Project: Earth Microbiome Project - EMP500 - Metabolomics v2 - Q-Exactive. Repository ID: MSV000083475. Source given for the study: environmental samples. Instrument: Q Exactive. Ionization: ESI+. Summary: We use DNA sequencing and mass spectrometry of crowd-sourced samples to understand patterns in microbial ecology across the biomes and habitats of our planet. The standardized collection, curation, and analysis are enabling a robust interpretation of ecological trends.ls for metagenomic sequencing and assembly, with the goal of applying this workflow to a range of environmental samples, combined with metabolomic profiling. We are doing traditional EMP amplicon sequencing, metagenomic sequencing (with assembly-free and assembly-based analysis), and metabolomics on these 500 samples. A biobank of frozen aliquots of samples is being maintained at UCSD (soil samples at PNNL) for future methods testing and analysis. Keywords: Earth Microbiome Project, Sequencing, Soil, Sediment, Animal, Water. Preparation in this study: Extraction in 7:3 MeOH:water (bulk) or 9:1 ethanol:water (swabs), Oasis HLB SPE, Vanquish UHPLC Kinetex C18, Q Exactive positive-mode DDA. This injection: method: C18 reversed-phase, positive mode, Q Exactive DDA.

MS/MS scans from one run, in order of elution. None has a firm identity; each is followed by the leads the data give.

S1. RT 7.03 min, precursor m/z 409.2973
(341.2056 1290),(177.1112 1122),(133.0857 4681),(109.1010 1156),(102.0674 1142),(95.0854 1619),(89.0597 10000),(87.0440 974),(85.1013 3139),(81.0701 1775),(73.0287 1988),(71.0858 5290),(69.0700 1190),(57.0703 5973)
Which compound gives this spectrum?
Fragments with one fitting formula: 133.0857 C6H13O3+, 109.1010 C8H13+, 95.0854 C7H11+, 89.0597 C4H9O2+, 87.0440 C4H7O2+, 85.1013 C6H13+, 81.0701 C6H9+, 73.0287 C3H5O2+, 71.0858 C5H11+, 69.0700 C5H9+, 57.0703 C4H9+.

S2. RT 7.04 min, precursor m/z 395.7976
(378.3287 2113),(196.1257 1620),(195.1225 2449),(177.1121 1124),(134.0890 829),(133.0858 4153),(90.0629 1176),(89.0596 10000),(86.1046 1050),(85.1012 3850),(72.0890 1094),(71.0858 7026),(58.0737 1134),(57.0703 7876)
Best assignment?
Fragments with one fitting formula: 133.0858 C6H13O3+, 89.0596 C4H9O2+, 85.1012 C6H13+, 71.0858 C5H11+, 57.0703 C4H9+.

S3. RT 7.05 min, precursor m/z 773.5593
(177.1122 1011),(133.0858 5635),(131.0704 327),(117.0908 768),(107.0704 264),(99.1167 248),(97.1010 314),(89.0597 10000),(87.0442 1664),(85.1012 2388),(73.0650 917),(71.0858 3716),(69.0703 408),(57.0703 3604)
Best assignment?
Best ion formula, uncertain: C39H81O14+. Likely class: Organooxygen compounds. Confidence 0.82.
Peak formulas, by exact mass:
177.1122 = C8H17O4+
133.0858 = C6H13O3+
117.0908 = C6H13O2+
89.0597 = C4H9O2+
87.0442 = C4H7O2+
85.1012 = C6H13+
73.0650 = C4H9O+
71.0858 = C5H11+
69.0703 = C5H9+
57.0703 = C4H9+

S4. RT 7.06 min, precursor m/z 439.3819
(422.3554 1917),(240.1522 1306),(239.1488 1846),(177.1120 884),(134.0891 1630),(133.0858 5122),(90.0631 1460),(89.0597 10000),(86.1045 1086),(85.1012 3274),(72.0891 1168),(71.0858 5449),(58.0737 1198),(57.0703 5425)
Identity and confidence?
C23H52NO6+; most likely C23H48O6 as [M+NH4]+. No structure assigned. Likely class: Organooxygen compounds. What was isolated is the M+1 isotope of that ion. Confidence 0.92.

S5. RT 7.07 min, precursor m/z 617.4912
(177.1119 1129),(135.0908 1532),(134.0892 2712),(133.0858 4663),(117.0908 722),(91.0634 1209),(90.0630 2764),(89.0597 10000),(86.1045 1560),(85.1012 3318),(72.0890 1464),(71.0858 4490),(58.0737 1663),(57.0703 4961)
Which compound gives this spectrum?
Fragments with one fitting formula: 133.0858 C6H13O3+, 117.0908 C6H13O2+, 89.0597 C4H9O2+, 85.1012 C6H13+, 71.0858 C5H11+, 57.0703 C4H9+.

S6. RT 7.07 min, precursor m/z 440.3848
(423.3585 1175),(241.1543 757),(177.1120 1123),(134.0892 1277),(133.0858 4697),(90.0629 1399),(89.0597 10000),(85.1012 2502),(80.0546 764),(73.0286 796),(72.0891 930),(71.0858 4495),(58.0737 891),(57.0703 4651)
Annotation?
Best ion formula, uncertain: C23H52NO6+. What was isolated is the M+2 isotope of that ion. Confidence 0.50.

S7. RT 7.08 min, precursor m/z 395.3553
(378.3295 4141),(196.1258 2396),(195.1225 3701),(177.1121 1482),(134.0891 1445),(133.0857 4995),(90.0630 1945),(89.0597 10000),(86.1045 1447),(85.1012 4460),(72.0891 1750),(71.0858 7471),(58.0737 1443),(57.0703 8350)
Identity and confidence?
Losses from the precursor: NH3 to 378.3295. Fragments with one fitting formula: 133.0857 C6H13O3+, 89.0597 C4H9O2+, 85.1012 C6H13+, 71.0858 C5H11+, 57.0703 C4H9+.

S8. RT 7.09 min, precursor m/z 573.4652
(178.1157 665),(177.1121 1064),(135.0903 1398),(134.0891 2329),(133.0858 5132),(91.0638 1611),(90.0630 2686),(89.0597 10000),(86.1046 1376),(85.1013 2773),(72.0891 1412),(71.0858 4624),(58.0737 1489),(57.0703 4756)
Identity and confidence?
Fragments with one fitting formula: 133.0858 C6H13O3+, 89.0597 C4H9O2+, 85.1013 C6H13+, 71.0858 C5H11+, 57.0703 C4H9+.

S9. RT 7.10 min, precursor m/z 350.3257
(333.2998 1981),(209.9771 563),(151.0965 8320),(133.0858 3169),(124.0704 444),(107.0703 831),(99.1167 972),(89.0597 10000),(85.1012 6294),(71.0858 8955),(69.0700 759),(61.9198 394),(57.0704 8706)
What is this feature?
Tentatively 2-[2-(2-tridecoxyethoxy)ethoxy]ethanol, CCCCCCCCCCCCCOCCOCCOCCO or a related isomer (C19H40O4, [M+NH4]+). Likely class: Organooxygen compounds. Confidence 0.58.
Peak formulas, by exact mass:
333.2998 = C19H41O4+ (NH3 lost)
151.0965 = C6H15O4+ (C13H29N lost)
107.0703 = C4H11O3+
99.1167 = C7H15+
85.1012 = C6H13+
71.0858 = C5H11+
69.0700 = C5H9+
57.0704 = C4H9+
Possible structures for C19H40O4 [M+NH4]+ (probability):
58% 2-[2-(2-tridecoxyethoxy)ethoxy]ethanol, CCCCCCCCCCCCCOCCOCCOCCO
7% 2-[2-[2-(11-methyldodecoxy)ethoxy]ethoxy]ethanol, CC(C)CCCCCCCCCCOCCOCCOCCO
35% something else

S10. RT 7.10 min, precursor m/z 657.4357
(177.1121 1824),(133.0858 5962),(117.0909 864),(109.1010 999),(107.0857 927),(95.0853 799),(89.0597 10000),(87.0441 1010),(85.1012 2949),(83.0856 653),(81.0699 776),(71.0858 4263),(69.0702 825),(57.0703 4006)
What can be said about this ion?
Best ion formula, uncertain: C39H61O8+. This spectrum alone may not be enough to confirm it. Confidence 0.55.
Peak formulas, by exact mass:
117.0909 = C6H13O2+
109.1010 = C8H13+
107.0857 = C8H11+
95.0853 = C7H11+
87.0441 = C4H7O2+
85.1012 = C6H13+
83.0856 = C6H11+
81.0699 = C6H9+
71.0858 = C5H11+
69.0702 = C5H9+
57.0703 = C4H9+
Possible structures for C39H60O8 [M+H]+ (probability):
31% CC(C)(C)c1cc(CCC(=O)OCC(CO)(CO)COC(=O)CCc2cc(C(C)(C)C)c(O)c(C(C)(C)C)c2)cc(C(C)(C)C)c1O
69% something else

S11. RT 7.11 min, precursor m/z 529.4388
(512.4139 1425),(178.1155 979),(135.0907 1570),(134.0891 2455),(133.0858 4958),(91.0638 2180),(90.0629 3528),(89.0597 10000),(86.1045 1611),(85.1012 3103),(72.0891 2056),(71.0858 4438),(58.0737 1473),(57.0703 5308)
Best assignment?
Fragments with one fitting formula: 133.0858 C6H13O3+, 89.0597 C4H9O2+, 85.1012 C6H13+, 71.0858 C5H11+, 57.0703 C4H9+.

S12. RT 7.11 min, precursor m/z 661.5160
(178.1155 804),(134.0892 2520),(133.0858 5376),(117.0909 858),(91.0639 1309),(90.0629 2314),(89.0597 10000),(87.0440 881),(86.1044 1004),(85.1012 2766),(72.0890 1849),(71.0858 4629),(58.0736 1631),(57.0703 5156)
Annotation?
Fragments with one fitting formula: 133.0858 C6H13O3+, 117.0909 C6H13O2+, 89.0597 C4H9O2+, 87.0440 C4H7O2+, 85.1012 C6H13+, 71.0858 C5H11+, 57.0703 C4H9+.

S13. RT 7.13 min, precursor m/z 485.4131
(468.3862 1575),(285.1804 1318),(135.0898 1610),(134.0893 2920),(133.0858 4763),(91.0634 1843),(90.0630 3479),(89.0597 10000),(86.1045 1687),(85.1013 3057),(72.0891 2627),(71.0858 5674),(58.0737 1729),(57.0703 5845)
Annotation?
Losses from the precursor: NH3 to 468.3862. Fragments with one fitting formula: 133.0858 C6H13O3+, 89.0597 C4H9O2+, 85.1013 C6H13+, 71.0858 C5H11+, 57.0703 C4H9+.

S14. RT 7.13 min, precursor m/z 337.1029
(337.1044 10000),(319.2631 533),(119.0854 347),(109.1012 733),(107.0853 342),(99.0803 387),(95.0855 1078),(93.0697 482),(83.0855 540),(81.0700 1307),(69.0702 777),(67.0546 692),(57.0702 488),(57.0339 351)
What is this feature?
C18H18NaO5+; most likely C18H18O5 as [M+Na]+. No structure assigned. Confidence 0.75.
Peak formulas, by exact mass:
337.1044 = precursor
119.0854 = C9H11+
109.1012 = C8H13+
107.0853 = C8H11+
99.0803 = C6H11O+
95.0855 = C7H11+
93.0697 = C7H9+
83.0855 = C6H11+
81.0700 = C6H9+
69.0702 = C5H9+
67.0546 = C5H7+
57.0702 = C4H9+
57.0339 = C3H5O+

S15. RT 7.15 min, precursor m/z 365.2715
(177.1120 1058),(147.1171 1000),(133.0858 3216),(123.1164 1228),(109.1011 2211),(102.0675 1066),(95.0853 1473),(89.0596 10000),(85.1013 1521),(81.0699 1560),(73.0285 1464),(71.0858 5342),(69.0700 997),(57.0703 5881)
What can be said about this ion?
Fragments with one fitting formula: 147.1171 C11H15+, 133.0858 C6H13O3+, 123.1164 C9H15+, 109.1011 C8H13+, 95.0853 C7H11+, 89.0596 C4H9O2+, 85.1013 C6H13+, 81.0699 C6H9+, 73.0285 C3H5O2+, 71.0858 C5H11+, 69.0700 C5H9+, 57.0703 C4H9+. Candidate ion formulas, none certain: C19H41O4S+ (score 0.15, explains 93%).
